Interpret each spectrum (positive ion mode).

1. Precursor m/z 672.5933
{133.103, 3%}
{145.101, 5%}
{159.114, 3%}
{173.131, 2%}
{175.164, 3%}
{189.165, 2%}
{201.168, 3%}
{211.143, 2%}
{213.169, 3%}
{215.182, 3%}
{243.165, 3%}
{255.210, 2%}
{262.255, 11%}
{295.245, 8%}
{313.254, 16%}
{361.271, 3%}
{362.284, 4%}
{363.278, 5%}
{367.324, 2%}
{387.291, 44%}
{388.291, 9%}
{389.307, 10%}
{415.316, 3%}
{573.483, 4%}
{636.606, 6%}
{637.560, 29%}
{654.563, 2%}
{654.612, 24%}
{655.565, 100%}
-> Ion C43H78NO4+, likely [M+NH4]+ of C43H74O4; structure open. Observed at 484 s.
Fragment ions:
- 145.101 C11H13+
- 262.255 C18H32N+
- 313.254 C22H33O+
- 387.291 C25H39O3+
- 389.307 C25H41O3+
- 637.560 C43H73O3+
- 655.565 C43H75O4+

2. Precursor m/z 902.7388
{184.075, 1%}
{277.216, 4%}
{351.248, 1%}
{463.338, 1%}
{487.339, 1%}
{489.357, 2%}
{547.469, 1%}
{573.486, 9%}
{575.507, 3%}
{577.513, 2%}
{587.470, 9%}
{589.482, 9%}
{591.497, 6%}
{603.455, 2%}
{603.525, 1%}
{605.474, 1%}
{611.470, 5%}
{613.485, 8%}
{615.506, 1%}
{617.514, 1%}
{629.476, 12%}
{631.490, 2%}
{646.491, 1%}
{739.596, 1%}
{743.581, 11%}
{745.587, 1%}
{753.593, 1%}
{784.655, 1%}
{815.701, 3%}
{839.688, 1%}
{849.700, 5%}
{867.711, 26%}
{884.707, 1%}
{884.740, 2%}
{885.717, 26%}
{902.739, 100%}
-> Ion formula probably C55H100NO8+. Observed at 486 s.
Fragment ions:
- 277.216 C18H29O2+
- 487.339 C37H43+
- 489.357 C30H49O5+
- 573.486 C37H65O4+
- 575.507 C37H67O4+
- 587.470 C37H63O5+
- 589.482 C37H65O5+
- 591.497 C37H67O5+
- 613.485 C39H65O5+
- 629.476 C39H65O6+
- 743.581 C46H79O7+
- 815.701 C51H93NO6+•
- 849.700 C55H93O6+
- 867.711 C55H95O7+
- 884.740 C55H98NO7+
- 885.717 C55H97O8+
- 902.739 C55H100NO8+ (precursor)

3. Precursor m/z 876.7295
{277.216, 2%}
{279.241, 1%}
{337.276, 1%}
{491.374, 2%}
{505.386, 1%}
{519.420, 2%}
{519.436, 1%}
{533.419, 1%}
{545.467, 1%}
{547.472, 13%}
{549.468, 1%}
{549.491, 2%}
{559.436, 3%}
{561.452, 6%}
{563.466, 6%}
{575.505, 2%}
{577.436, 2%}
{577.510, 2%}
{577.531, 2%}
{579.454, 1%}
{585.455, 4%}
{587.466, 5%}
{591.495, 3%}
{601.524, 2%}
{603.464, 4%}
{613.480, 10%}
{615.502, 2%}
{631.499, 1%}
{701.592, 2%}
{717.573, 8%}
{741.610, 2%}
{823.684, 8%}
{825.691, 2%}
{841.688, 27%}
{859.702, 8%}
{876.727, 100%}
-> Ion formula probably C53H98NO8+. Observed at 483 s.
Fragment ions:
- 277.216 C18H29O2+
- 337.276 C21H37O3+
- 491.374 C30H51O5+
- 505.386 C31H53O5+
- 533.419 C33H57O5+
- 547.472 C35H63O4+
- 549.491 C35H65O4+
- 559.436 C35H59O5+
- 561.452 C35H61O5+
- 563.466 C35H63O5+
- 575.505 C37H67O4+
- 587.466 C37H63O5+
- 601.524 C39H69O4+
- 603.464 C37H63O6+
- 615.502 C39H67O5+
- 631.499 C39H67O6+
- 701.592 C41H81O8+
- 717.573 C44H77O7+
- 823.684 C53H91O6+
- 841.688 C53H93O7+
- 859.702 C53H95O8+
- 876.727 C53H98NO8+ (precursor)

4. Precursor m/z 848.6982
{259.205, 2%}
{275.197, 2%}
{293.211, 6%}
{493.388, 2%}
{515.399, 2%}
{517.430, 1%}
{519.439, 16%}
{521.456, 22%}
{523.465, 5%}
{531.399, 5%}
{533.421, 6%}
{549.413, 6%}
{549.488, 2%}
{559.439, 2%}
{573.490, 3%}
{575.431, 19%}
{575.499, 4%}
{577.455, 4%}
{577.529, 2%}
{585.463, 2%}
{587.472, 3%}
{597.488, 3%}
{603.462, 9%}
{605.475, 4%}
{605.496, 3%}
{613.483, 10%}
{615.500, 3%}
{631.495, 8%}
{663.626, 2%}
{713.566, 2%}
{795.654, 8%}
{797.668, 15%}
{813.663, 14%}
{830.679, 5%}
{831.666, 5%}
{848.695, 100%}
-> Ion formula probably C51H94NO8+. Observed at 491 s.
Fragment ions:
- 259.205 C18H27O+
- 293.211 C18H29O3+
- 493.388 C30H53O5+
- 519.439 C33H59O4+
- 521.456 C33H61O4+
- 533.421 C33H57O5+
- 549.413 C33H57O6+
- 549.488 C35H65O4+
- 559.439 C35H59O5+
- 573.490 C37H65O4+
- 575.431 C35H59O6+
- 587.472 C37H63O5+
- 603.462 C37H63O6+
- 605.475 C37H65O6+
- 615.500 C39H67O5+
- 631.495 C39H67O6+
- 663.626 C43H83O4+
- 795.654 C51H87O6+
- 813.663 C51H89O7+
- 848.695 C51H94NO8+ (precursor)

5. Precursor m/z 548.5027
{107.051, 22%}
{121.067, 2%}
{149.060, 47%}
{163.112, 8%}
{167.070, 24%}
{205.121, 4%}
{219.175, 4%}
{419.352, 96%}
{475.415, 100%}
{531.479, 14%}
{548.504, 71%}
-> [M+NH4]+ of C35H62O3; probably Irganox 1076, CCCCCCCCCCCCCCCCCCOC(=O)CCc1cc(C(C)(C)C)c(O)c(C(C)(C)C)c1 or a near isomer. Observed at 486 s.
Ranked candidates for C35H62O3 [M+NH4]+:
- Irganox 1076, CCCCCCCCCCCCCCCCCCOC(=O)CCc1cc(C(C)(C)C)c(O)c(C(C)(C)C)c1, p=0.39
- octadecyl 3-(2,3-ditert-butyl-4-hydroxyphenyl)propanoate, CCCCCCCCCCCCCCCCCCOC(=O)CCc1ccc(O)c(C(C)(C)C)c1C(C)(C)C, p=0.03
- other, p=0.58
Fragment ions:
- 107.051 C7H7O+
- 149.060 C9H9O2+
- 163.112 C11H15O+
- 167.070 C9H11O3+
- 205.121 C13H17O2+
- 219.175 C15H23O+
- 419.352 C27H47O3+
- 475.415 C31H55O3+
- 531.479 C35H63O3+
- 548.504 C35H66NO3+ (precursor)

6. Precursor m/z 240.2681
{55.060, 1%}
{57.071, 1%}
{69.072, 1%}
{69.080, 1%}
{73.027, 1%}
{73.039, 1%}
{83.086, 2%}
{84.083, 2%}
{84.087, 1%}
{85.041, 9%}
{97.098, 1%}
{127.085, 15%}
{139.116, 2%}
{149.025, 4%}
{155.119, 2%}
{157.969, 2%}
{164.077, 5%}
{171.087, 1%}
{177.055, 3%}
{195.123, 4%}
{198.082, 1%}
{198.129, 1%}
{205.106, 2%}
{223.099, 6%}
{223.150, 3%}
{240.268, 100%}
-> Ion formula probably C16H34N+. The call may need more than this one scan. Observed at 497 s.

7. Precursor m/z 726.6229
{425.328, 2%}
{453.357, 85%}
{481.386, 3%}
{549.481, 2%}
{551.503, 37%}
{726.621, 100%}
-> Ion formula probably C43H84NO7+. Observed at 490 s.
Fragment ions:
- 453.357 C27H49O5+
- 551.503 C35H67O4+
- 726.621 C43H84NO7+ (precursor)

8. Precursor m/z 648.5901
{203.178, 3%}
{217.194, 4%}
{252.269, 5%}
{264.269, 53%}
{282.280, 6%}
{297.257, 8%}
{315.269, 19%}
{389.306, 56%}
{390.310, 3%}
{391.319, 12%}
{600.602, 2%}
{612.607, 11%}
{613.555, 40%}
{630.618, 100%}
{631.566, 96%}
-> The ion is C41H78NO4+. Observed at 498 s.
Fragment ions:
- 217.194 C16H25+
- 252.269 C17H34N+
- 264.269 C18H34N+
- 282.280 C18H36NO+
- 297.257 C22H33+
- 315.269 C22H35O+
- 391.319 C25H43O3+
- 613.555 C41H73O3+
- 631.566 C41H75O4+

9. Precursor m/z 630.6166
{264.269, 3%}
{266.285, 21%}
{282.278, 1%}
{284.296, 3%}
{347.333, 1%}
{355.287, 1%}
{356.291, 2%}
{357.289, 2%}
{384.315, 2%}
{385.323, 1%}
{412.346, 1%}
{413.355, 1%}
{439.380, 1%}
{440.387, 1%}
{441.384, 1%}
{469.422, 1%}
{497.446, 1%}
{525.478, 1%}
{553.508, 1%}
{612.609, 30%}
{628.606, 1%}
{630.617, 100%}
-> [M+H]+ of C42H79NO2; probably N-(3-hydroxyoctadec-4-en-2-yl)tetracosa-2,4-dienamide, CCCCCCCCCCCCCC=CC(O)C(C)NC(=O)C=CC=CCCCCCCCCCCCCCCCCCCC or a near isomer. Observed at 492 s.
Ranked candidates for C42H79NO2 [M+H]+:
- N-(3-hydroxyoctadec-4-en-2-yl)tetracosa-2,4-dienamide, CCCCCCCCCCCCCC=CC(O)C(C)NC(=O)C=CC=CCCCCCCCCCCCCCCCCCCC, p=0.72
- other, p=0.28
Fragment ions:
- 264.269 C18H34N+
- 266.285 C18H36N+
- 284.296 C18H38NO+
- 612.609 C42H78NO+
- 630.617 C42H80NO2+ (precursor)

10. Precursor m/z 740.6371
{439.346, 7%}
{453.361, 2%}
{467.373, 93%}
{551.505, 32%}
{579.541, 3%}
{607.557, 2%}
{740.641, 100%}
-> Ion formula probably C44H86NO7+. Observed at 500 s.
Fragment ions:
- 467.373 C28H51O5+
- 551.505 C35H67O4+
- 740.641 C44H86NO7+ (precursor)

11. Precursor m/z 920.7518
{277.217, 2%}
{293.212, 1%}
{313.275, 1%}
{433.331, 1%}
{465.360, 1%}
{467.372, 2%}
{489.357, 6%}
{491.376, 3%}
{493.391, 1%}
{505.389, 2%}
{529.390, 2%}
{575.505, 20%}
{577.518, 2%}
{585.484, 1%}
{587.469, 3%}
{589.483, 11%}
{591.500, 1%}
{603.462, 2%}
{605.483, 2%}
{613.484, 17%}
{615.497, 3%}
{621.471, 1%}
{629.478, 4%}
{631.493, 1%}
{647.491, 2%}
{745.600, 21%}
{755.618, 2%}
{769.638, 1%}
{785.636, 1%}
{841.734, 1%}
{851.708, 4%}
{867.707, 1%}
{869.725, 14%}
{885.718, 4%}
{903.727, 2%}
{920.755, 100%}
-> Ion formula probably C55H102NO9+. Observed at 501 s.
Fragment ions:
- 277.217 C18H29O2+
- 293.212 C18H29O3+
- 313.275 C19H37O3+
- 467.372 C28H51O5+
- 489.357 C30H49O5+
- 491.376 C30H51O5+
- 505.389 C31H53O5+
- 575.505 C37H67O4+
- 577.518 C37H69O4+
- 587.469 C37H63O5+
- 589.483 C37H65O5+
- 591.500 C37H67O5+
- 603.462 C37H63O6+
- 605.483 C37H65O6+
- 615.497 C39H67O5+
- 621.471 C37H65O7+
- 647.491 C39H67O7+
- 745.600 C46H81O7+
- 841.734 C54H97O6+
- 867.707 C55H95O7+
- 885.718 C55H97O8+
- 903.727 C55H99O9+
- 920.755 C55H102NO9+ (precursor)

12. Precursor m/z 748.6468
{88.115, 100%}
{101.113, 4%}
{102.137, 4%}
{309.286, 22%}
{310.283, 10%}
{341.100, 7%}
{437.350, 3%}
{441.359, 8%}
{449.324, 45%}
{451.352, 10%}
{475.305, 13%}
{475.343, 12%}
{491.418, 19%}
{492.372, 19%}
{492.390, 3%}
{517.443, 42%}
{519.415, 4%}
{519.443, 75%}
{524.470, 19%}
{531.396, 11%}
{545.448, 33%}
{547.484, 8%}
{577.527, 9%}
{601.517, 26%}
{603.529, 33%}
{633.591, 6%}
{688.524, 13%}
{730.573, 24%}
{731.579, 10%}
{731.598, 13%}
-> Ion formula probably C46H86NO6+. A better scan would help confirm this. Observed at 485 s.

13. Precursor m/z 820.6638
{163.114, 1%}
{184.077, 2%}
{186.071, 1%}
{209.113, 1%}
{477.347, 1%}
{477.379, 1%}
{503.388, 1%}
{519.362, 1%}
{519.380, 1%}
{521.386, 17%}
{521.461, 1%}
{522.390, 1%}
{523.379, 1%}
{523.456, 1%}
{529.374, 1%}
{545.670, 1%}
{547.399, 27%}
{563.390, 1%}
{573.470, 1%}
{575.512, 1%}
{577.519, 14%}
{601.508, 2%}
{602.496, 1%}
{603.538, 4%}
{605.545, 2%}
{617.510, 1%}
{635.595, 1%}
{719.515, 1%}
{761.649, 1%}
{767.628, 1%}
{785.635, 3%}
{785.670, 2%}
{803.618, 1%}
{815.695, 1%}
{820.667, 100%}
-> Ion formula probably C49H90NO8+. Observed at 483 s.
Fragment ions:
- 184.077 C12H10NO+
- 521.386 C31H53O6+
- 521.461 C33H61O4+
- 547.399 C33H55O6+
- 577.519 C37H69O4+
- 601.508 C35H69O7+
- 603.538 C39H71O4+
- 785.635 C49H85O7+
- 820.667 C49H90NO8+ (precursor)

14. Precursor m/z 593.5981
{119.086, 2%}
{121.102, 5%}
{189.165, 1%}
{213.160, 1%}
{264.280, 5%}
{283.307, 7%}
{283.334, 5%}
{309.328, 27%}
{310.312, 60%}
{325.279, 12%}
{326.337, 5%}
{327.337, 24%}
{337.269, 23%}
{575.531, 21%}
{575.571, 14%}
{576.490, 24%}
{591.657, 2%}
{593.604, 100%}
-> Ion C38H77N2O2+, likely [M+H]+ of C38H76N2O2; structure open. Observed at 489 s.
Ranked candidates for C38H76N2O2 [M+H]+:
- CCCCCCCCCCCCCCCCCC(=O)NCCNC(=O)CCCCCCCCCCCCCCCCC, p=0.39
- CC(C)CCCCCCCCCCCCCCC(=O)NCCNC(=O)CCCCCCCCCCCCCCC(C)C, p=0.14
- other, p=0.47
Fragment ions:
- 121.102 C9H13+
- 309.328 C20H41N2+
- 310.312 C20H40NO+
- 327.337 C20H43N2O+
- 593.604 C38H77N2O2+ (precursor)

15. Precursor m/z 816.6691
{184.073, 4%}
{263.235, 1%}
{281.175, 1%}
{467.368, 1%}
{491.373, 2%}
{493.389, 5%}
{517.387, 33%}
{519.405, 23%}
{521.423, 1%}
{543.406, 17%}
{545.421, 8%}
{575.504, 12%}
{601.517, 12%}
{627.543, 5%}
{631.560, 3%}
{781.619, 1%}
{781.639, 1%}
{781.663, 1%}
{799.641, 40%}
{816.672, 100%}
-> Ion formula probably C50H90NO7+. Observed at 493 s.
Fragment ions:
- 491.373 C30H51O5+
- 493.389 C30H53O5+
- 517.387 C32H53O5+
- 519.405 C32H55O5+
- 543.406 C34H55O5+
- 545.421 C34H57O5+
- 575.504 C37H67O4+
- 601.517 C39H69O4+
- 799.641 C50H87O7+
- 816.672 C50H90NO7+ (precursor)

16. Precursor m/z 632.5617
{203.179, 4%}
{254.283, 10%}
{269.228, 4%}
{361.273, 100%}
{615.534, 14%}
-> Ion C40H74NO4+, likely [M+NH4]+ of C40H70O4; structure open. Observed at 484 s.
Fragment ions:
- 254.283 C17H36N+
- 269.228 C20H29+
- 361.273 C23H37O3+
- 615.534 C40H71O4+

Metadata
Source: Homo sapiens
Time: 7 days
Dose: 1 uM
Material: white adipose tissue
Method: positive ion mode
Dataset: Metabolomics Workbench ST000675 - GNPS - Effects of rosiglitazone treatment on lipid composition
